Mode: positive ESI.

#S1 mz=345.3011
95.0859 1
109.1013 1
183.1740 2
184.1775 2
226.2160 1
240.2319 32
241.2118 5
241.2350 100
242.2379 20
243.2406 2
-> Tentative composition C19H39N2O3+. The selected precursor is its M+2 isotope peak. Eluted at 4.3 min.

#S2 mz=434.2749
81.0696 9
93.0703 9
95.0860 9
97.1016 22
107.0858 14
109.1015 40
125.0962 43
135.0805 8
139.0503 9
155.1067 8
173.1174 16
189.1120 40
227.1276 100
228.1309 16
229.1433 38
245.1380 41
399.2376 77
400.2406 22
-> C21H40NO8+; most likely C21H36O8 as [M+NH4]+. No structure assigned. Eluted at 4.4 min.
Peak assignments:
- m/z 81.0696 C6H9+
- m/z 93.0703 C7H9+
- m/z 95.0860 C7H11+
- m/z 97.1016 C7H13+
- m/z 107.0858 C8H11+
- m/z 109.1015 C8H13+
- m/z 125.0962 C8H13O+
- m/z 135.0805 C9H11O+
- m/z 155.1067 C9H15O2+
- m/z 173.1174 C9H17O3+
- m/z 189.1120 C9H17O4+
- m/z 227.1276 C12H19O4+
- m/z 229.1433 C12H21O4+
- m/z 245.1380 C12H21O5+
- m/z 399.2376 C21H35O7+ (H2O + NH3 lost)

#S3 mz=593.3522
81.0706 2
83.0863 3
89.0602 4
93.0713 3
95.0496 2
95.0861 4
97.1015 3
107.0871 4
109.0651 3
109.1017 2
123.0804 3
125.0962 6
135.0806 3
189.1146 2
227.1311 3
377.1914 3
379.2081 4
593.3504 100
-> Tentative composition C27H54NaO12+. Another ion of the same compound would help confirm this. Eluted at 4.4 min.
Peak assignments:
- m/z 81.0706 C6H9+
- m/z 83.0863 C6H11+
- m/z 89.0602 C4H9O2+
- m/z 95.0496 C6H7O+
- m/z 95.0861 C7H11+
- m/z 97.1015 C7H13+
- m/z 109.0651 C7H9O+
- m/z 109.1017 C8H13+
- m/z 123.0804 C8H11O+
- m/z 125.0962 C8H13O+
- m/z 135.0806 C9H11O+
- m/z 593.3504 C27H54NaO12+ (precursor)

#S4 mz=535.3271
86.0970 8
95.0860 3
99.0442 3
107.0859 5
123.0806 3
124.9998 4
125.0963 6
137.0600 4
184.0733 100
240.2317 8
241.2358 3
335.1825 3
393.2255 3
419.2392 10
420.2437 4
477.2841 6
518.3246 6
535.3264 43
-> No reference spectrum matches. Formula: undetermined. Low-mass fragments fit 125.0963 C8H13O+, 86.0970 C5H12N+. Eluted at 4.3 min.

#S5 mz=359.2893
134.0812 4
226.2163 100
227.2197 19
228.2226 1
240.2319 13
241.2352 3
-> C19H39N2O4+; most likely C19H38N2O4 as [M+H]+. No structure assigned. Eluted at 4.3 min.
Peak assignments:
- m/z 134.0812 C5H12NO3+
- m/z 226.2163 C14H28NO+
- m/z 240.2319 C15H30NO+
Ranked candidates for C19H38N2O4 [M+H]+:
- 0.14 CCCCCCCCCCCC(=O)NCCN(CCO)C(C)C(=O)O
- 0.11 CCCCCCCCCCCC(=O)NCCN(CCO)CCC(=O)O
- 0.75 other

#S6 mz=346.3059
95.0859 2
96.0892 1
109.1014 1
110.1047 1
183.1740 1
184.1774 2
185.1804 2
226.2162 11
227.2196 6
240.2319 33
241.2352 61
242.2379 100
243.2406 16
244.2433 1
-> Tentative composition C18H40N3O3+. Another ion of the same compound would help confirm this. Some main peaks are unassigned, so the spectrum may be mixed. Eluted at 4.3 min.

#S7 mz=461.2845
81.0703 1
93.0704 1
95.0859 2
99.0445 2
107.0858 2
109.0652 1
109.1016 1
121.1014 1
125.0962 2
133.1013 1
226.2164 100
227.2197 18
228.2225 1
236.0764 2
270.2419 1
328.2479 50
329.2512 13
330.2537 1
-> Tentative composition C22H41N2O8+. Another ion of the same compound would help confirm this. Eluted at 4.2 min.
Peak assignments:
- m/z 226.2164 C14H28NO+
- m/z 328.2479 C18H34NO4+

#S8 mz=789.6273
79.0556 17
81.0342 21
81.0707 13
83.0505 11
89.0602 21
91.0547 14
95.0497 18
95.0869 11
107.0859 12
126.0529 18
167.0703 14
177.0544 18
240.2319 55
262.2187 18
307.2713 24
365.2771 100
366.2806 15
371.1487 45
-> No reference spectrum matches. Formula: undetermined. Low-mass fragments fit 107.0859 C8H11+, 95.0497 C6H7O+, 91.0547 C7H7+, 89.0602 C4H9O2+, 81.0707 C6H9+, 81.0342 C5H5O+. Eluted at 4.4 min.

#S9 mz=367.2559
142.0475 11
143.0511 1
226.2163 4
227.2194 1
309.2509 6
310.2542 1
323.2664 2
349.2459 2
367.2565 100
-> Likely CCCCCCCCCCCC(=O)NCCN(CCO)CC(=O)O or a close isomer (C18H36N2O4, [M+Na]+). Eluted at 4.2 min.
Peak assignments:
- m/z 142.0475 C4H9NNaO3+
- m/z 226.2163 C14H28NO+
- m/z 309.2509 C16H34N2NaO2+ (C2H2O2 lost)
- m/z 323.2664 C17H36N2NaO2+ (CO2 lost)
- m/z 349.2459 C18H34N2NaO3+ (H2O lost)
- m/z 367.2565 C18H36N2NaO4+ (precursor)
Ranked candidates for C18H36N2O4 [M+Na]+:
- 0.77 CCCCCCCCCCCC(=O)NCCN(CCO)CC(=O)O
- 0.23 other

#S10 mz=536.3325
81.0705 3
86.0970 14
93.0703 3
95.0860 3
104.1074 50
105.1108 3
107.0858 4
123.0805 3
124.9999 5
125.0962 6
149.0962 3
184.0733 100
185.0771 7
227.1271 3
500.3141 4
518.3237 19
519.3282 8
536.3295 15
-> Tentatively the lipid LPC 18:2;O (C26H50NO8P, [M+H]+). Eluted at 4.4 min.
Peak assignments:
- m/z 86.0970 C5H12N+
- m/z 104.1074 C5H14NO+
- m/z 124.9999 C2H6O4P+
- m/z 125.0962 C8H13O+
- m/z 184.0733 C5H15NO4P+
- m/z 518.3237 C26H49NO7P+ (H2O lost)
- m/z 536.3295 C26H51NO8P+ (precursor)

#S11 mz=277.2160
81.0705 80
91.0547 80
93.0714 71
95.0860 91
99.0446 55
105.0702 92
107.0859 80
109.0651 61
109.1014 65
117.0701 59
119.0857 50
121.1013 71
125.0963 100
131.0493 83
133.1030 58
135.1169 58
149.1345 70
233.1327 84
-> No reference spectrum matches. Ranked ion formulas (unconfirmed): C18H29O2+, score 0.85. If C18H29O2+: assigned ions: 135.1169 C10H15+, 131.0493 C9H7O+, 125.0963 C8H13O+, 121.1013 C9H13+, 119.0857 C9H11+, 117.0701 C9H9+, 109.1014 C8H13+, 109.0651 C7H9O+, 107.0859 C8H11+, 105.0702 C8H9+, 99.0446 C5H7O2+, 95.0860 C7H11+, 91.0547 C7H7+, 81.0705 C6H9+. Eluted at 4.4 min.

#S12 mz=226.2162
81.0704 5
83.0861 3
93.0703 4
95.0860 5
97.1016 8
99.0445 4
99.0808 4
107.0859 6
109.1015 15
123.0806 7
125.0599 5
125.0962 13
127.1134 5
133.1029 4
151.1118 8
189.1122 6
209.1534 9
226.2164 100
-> Tentative composition C14H28NO+. This scan alone may not settle the call. Eluted at 4.4 min.
Peak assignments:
- m/z 81.0704 C6H9+
- m/z 83.0861 C6H11+
- m/z 93.0703 C7H9+
- m/z 95.0860 C7H11+
- m/z 97.1016 C7H13+
- m/z 99.0808 C6H11O+
- m/z 107.0859 C8H11+
- m/z 109.1015 C8H13+
- m/z 123.0806 C8H11O+
- m/z 125.0962 C8H13O+
- m/z 226.2164 C14H28NO+ (precursor)

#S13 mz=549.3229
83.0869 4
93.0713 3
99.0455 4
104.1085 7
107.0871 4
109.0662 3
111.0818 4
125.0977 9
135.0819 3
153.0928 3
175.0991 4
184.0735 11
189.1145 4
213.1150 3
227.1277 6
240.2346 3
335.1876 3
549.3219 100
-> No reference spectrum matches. Formula: undetermined. Eluted at 4.3 min.

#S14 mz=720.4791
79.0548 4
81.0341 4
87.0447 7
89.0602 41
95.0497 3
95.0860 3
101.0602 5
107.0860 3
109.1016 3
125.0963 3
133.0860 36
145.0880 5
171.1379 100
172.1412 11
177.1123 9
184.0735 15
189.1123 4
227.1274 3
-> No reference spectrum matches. Ranked ion formulas (unconfirmed): C37H71NO10P+, score 0.43. Low-mass fragments fit 133.0860 C6H13O3+, 101.0602 C5H9O2+, 89.0602 C4H9O2+, 87.0447 C4H7O2+. Eluted at 4.4 min.

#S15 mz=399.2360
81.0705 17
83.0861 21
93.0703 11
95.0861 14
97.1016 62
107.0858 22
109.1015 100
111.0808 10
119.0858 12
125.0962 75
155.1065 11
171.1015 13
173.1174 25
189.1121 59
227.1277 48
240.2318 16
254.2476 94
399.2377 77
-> C21H35O7+; most likely C21H34O7 as [M+H]+. No structure assigned. Eluted at 4.4 min.
Peak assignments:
- m/z 81.0705 C6H9+
- m/z 83.0861 C6H11+
- m/z 93.0703 C7H9+
- m/z 95.0861 C7H11+
- m/z 97.1016 C7H13+
- m/z 107.0858 C8H11+
- m/z 109.1015 C8H13+
- m/z 111.0808 C7H11O+
- m/z 119.0858 C9H11+
- m/z 125.0962 C8H13O+
- m/z 155.1065 C9H15O2+
- m/z 171.1015 C9H15O3+
- m/z 173.1174 C9H17O3+
- m/z 189.1121 C9H17O4+
- m/z 227.1277 C12H19O4+
- m/z 399.2377 C21H35O7+ (precursor)

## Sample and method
Listed for the study as a whole: Homo sapiens, environmental samples
Instrument: Orbitrap (Q-Exactive)
Study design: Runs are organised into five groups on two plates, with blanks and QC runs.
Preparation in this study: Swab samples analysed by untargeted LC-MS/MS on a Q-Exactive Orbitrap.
Material: swab
MassIVE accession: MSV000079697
